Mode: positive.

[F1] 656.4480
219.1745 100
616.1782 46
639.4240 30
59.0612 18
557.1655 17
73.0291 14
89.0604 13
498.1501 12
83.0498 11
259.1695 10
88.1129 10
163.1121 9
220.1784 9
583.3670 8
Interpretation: Precursor loses NH3 to 639.4240. By mass alone: 89.0604 C4H9O2+, 88.1129 C5H14N+, 73.0291 C3H5O2+, 59.0612 C2H7N2+. Elutes at 303 s.

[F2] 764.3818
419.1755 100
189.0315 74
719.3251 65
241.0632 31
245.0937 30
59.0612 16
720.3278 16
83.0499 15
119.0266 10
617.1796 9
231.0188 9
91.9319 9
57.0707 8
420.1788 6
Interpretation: Precursor loses C2H7N to 719.3251. By mass alone: 59.0612 C2H7N2+, 57.0707 C4H9+. Elutes at 325 s.

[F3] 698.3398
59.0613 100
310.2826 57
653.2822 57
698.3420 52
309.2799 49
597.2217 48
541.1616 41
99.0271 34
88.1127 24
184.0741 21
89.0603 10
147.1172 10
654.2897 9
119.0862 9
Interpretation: Precursor loses C2H7N to 653.2822. By mass alone: 147.1172 C11H15+, 119.0862 C9H11+, 89.0603 C4H9O2+, 88.1127 C5H14N+, 59.0613 C2H7N2+. Elutes at 309 s.

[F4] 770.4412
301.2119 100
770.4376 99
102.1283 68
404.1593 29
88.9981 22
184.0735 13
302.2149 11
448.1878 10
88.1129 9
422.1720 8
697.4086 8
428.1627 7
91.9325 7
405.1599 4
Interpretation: By mass alone: 102.1283 C6H16N+, 88.1129 C5H14N+. Elutes at 313 s.

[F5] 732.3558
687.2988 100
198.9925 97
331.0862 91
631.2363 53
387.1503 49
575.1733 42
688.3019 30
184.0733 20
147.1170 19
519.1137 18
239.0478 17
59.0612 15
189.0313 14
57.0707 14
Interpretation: Precursor loses C2H7N to 687.2988. By mass alone: 147.1170 C11H15+, 59.0612 C2H7N2+, 57.0707 C4H9+. Elutes at 310 s.

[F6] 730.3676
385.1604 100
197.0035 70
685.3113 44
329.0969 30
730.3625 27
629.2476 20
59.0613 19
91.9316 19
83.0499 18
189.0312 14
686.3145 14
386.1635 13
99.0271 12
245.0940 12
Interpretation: Precursor loses C2H7N to 685.3113. By mass alone: 59.0613 C2H7N2+. Elutes at 326 s.

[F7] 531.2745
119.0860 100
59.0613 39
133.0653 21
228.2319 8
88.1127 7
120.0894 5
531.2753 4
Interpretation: By mass alone: 119.0860 C9H11+, 88.1127 C5H14N+, 59.0613 C2H7N2+. Elutes at 323 s.

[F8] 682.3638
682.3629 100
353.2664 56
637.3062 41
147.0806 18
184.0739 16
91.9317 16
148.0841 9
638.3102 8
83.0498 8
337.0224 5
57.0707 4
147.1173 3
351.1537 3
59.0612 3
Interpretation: Precursor loses C2H7N to 637.3062. By mass alone: 147.1173 C11H15+, 59.0612 C2H7N2+, 57.0707 C4H9+. Elutes at 318 s.

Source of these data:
Organism or sample type: Homo sapiens
MS platform: Q-Exactive
Preparation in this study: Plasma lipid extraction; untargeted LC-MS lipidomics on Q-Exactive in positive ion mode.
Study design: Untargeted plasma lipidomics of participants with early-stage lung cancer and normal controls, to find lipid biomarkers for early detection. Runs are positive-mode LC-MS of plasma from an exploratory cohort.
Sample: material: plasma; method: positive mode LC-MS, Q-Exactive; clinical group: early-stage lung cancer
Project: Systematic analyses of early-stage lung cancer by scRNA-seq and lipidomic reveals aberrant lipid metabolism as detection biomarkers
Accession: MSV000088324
